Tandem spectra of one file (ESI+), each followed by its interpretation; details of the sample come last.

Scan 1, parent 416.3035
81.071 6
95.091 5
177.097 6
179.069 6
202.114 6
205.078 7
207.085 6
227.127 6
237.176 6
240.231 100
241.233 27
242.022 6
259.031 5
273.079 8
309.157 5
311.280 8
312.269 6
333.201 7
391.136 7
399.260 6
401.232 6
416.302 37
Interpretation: By mass alone: 81.071 C6H9+. RT 304 s.

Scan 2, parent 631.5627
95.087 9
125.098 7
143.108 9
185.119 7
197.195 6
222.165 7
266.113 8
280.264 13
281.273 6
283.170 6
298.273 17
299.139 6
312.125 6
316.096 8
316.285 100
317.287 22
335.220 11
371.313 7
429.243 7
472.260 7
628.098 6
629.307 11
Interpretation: Possibly a dimer of the ion at 316.285. By mass alone: 143.108 C8H15O2+, 95.087 C7H11+. Formula candidates: C36H75N2O6+ 0.08. RT 289 s.

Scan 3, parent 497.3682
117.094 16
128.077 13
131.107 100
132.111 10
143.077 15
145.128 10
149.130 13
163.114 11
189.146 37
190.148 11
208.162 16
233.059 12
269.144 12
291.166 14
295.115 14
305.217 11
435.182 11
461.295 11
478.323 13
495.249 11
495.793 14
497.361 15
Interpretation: Not annotated. RT 305 s.

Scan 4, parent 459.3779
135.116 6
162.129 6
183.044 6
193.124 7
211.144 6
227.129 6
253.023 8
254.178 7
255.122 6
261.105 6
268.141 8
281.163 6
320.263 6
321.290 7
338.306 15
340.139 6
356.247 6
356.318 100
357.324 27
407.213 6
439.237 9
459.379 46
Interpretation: Formula candidates: C25H51N2O5+ 0.19. RT 269 s.

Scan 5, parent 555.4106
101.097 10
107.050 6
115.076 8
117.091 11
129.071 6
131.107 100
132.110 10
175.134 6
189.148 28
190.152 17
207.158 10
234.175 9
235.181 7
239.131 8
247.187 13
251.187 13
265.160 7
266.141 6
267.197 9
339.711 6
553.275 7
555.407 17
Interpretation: Ion formula probably C28H59O10+. RT 326 s.
Peaks: 101.097 = C6H13O+ | 107.050 = C7H7O+ | 115.076 = C6H11O2+ | 117.091 = C6H13O2+ | 129.071 = C10H9+ | 131.107 = C7H15O2+ | 175.134 = C9H19O3+ | 189.148 = C10H21O3+ | 207.158 = C10H23O4+ | 251.187 = C12H27O5+ | 265.160 = C19H21O+ | 267.197 = C16H27O3+ | 555.407 = C28H59O10+ (precursor)
Possible structures for C28H58O10 [M+H]+ (probability): COC(C)COC(C)COC(C)COC(C)COC(C)COC(C)COC(C)COC(C)COC(C)CO (0.20) | COCC(C)OCC(C)OCC(C)OCC(C)OCC(C)OCC(C)OCC(C)OCC(C)OCC(C)O (0.14) | CCCCOCC(O)COC(C)COC(C)COC(C)COC(C)COC(C)COC(C)COC(C)CO (0.03) | something else (0.63)

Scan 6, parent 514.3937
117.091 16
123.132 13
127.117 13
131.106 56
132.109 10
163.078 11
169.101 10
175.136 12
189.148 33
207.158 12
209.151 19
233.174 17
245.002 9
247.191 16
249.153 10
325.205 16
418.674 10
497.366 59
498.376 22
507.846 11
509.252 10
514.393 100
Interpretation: Neutral losses: NH3 to 497.366. Formula candidates: C29H56NO4S+ 0.13. RT 304 s.

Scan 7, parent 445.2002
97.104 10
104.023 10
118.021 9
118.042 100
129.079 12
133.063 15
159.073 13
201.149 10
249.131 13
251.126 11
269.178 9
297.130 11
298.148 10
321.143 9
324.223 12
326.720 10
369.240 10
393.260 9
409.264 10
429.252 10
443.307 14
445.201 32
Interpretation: No confident match or formula. RT 291 s.

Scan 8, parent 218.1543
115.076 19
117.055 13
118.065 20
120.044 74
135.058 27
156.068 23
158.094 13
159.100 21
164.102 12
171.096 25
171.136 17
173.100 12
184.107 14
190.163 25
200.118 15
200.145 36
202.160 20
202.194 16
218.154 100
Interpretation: Ion C14H20NO+, likely [M+H]+ of C14H19NO; structure open. RT 315 s.

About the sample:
Organism or sample type: Homo sapiens
Acquired on: maXis
Material: skin swab, armpit
Clinical group: healthy
Method: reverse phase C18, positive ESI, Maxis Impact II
Time: Week 10
Study: Lululemon clothes study
